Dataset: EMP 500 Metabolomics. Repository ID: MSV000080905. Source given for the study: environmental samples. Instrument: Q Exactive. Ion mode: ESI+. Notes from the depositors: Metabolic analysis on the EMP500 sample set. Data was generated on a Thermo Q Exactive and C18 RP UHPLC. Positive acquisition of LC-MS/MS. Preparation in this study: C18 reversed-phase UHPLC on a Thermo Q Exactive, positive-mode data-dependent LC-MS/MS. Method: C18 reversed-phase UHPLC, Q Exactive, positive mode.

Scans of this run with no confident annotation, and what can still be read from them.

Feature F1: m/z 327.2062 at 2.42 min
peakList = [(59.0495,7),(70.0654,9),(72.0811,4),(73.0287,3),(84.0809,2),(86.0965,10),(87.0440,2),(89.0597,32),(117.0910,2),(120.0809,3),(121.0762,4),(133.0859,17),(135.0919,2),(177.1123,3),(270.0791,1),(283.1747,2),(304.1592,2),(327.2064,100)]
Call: By mass alone: 135.0919 C8H11N2+, 121.0762 C7H9N2+, 120.0809 C8H10N+, 117.0910 C6H13O2+, 89.0597 C4H9O2+, 87.0440 C4H7O2+, 86.0965 C5H12N+, 84.0809 C5H10N+, 73.0287 C3H5O2+, 72.0811 C4H10N+, 70.0654 C4H8N+, 59.0495 C3H7O+. Commonly read as 89.0597 (polyethylene glycol unit), 86.0965 (leucine or isoleucine immonium), 70.0654 (proline immonium), though other structures fit.

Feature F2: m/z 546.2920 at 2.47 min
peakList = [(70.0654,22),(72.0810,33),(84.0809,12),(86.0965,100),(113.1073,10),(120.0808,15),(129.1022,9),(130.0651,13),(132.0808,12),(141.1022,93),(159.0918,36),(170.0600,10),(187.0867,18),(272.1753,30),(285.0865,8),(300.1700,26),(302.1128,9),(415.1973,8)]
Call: C27H40N5O7+; most likely C27H39N5O7 as [M+H]+. No structure assigned. Confidence 0.79.
Peaks:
70.0654: C4H8N+
72.0810: C4H10N+
84.0809: C5H10N+
86.0965: C5H12N+
113.1073: C6H13N2+
120.0808: C8H10N+
129.1022: C6H13N2O+
130.0651: C9H8N+
132.0808: C9H10N+
141.1022: C7H13N2O+
159.0918: C10H11N2+
170.0600: C11H8NO+
187.0867: C11H11N2O+
272.1753: C16H22N3O+
285.0865: C15H13N2O4+
300.1700: C17H22N3O2+
302.1128: C15H16N3O4+
415.1973: C21H27N4O5+ (C6H13NO2 lost)

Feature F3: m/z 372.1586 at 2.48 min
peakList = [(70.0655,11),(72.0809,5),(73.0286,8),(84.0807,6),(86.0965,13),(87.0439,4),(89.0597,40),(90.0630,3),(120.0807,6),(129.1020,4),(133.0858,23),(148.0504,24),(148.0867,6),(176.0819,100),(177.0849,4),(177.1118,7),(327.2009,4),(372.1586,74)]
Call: Candidate ion formulas, none certain: C16H26N3O5S+ (90% of fragment height). By mass alone: 148.0867 C8H10N3+, 120.0807 C8H10N+, 89.0597 C4H9O2+, 86.0965 C5H12N+, 84.0807 C5H10N+, 73.0286 C3H5O2+, 72.0809 C4H10N+, 70.0655 C4H8N+. Commonly read as 89.0597 (polyethylene glycol unit), though other structures fit.

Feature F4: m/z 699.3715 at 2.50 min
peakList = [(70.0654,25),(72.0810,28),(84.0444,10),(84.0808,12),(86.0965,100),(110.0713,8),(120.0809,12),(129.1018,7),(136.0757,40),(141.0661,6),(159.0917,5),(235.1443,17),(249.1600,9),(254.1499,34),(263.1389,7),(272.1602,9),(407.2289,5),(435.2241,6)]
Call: Candidate ion formulas, none certain: C41H49F2N4O4+ (100% of fragment height); C38H50F3N4O5+ (100% of fragment height). By mass alone: 159.0917 C10H11N2+, 141.0661 C6H9N2O2+, 120.0809 C8H10N+, 110.0713 C5H8N3+, 86.0965 C5H12N+, 84.0808 C5H10N+, 84.0444 C4H6NO+, 72.0810 C4H10N+, 70.0654 C4H8N+. Commonly read as 86.0965 (leucine or isoleucine immonium), 70.0654 (proline immonium), though other structures fit.

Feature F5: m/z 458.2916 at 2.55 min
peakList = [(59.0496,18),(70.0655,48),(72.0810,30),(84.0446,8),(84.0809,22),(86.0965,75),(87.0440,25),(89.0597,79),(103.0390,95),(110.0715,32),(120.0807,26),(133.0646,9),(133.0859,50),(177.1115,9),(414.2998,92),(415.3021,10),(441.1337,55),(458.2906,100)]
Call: By mass alone: 120.0807 C8H10N+, 103.0390 C4H7O3+, 89.0597 C4H9O2+, 87.0440 C4H7O2+, 86.0965 C5H12N+, 84.0809 C5H10N+, 84.0446 C4H6NO+, 72.0810 C4H10N+, 70.0655 C4H8N+, 59.0496 C3H7O+. Commonly read as 120.0807 (phenylalanine immonium), 89.0597 (polyethylene glycol unit), 86.0965 (leucine or isoleucine immonium), though other structures fit.

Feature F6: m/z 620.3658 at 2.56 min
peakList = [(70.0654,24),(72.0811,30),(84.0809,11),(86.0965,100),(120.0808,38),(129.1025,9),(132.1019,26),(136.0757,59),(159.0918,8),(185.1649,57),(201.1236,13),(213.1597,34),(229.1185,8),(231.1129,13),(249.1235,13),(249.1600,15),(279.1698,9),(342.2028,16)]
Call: [M+H]+ of C31H49N5O8; a weak lead is CC(C)CC(N)C(=O)NC(CCC(=O)O)C(=O)NC(C(=O)NC(CC(C)C)C(=O)NC(Cc1ccccc1)C(=O)O)C(C)C or something close to it. Confidence 0.52.
Peaks:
70.0654: C4H8N+
72.0811: C4H10N+
84.0809: C5H10N+
86.0965: C5H12N+
120.0808: C8H10N+
129.1025: C6H13N2O+
132.1019: C6H14NO2+
136.0757: C8H10NO+
159.0918: C10H11N2+
185.1649: C10H21N2O+
201.1236: C9H17N2O3+
213.1597: C11H21N2O2+
229.1185: C10H17N2O4+
231.1129: C13H15N2O2+
249.1235: C13H17N2O3+
249.1600: C14H21N2O2+
279.1698: C15H23N2O3+
342.2028: C16H28N3O5+

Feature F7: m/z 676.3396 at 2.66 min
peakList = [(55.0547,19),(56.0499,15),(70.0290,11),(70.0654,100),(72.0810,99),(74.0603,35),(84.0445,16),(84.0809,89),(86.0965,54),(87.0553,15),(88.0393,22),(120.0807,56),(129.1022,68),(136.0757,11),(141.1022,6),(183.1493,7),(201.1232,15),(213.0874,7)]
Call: Candidate ion formulas, none certain: C29H50N5O13+ (100% of fragment height). By mass alone: 136.0757 C8H10NO+, 120.0807 C8H10N+, 88.0393 C3H6NO2+, 87.0553 C3H7N2O+, 86.0965 C5H12N+, 84.0809 C5H10N+, 84.0445 C4H6NO+, 74.0603 C3H8NO+, 72.0810 C4H10N+, 70.0654 C4H8N+, 70.0290 C3H4NO+, 56.0499 C3H6N+, 55.0547 C4H7+. Commonly read as 120.0807 (phenylalanine immonium), 86.0965 (leucine or isoleucine immonium), 84.0809 (lysine or pipecolate immonium), though other structures fit.

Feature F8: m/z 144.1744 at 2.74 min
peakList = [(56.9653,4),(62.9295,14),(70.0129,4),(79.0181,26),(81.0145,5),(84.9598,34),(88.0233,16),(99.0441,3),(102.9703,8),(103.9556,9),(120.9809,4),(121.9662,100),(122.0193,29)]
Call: Tentative composition C9H22N+. The call may need more than this one scan. Some main peaks are unassigned, so the spectrum may be mixed.
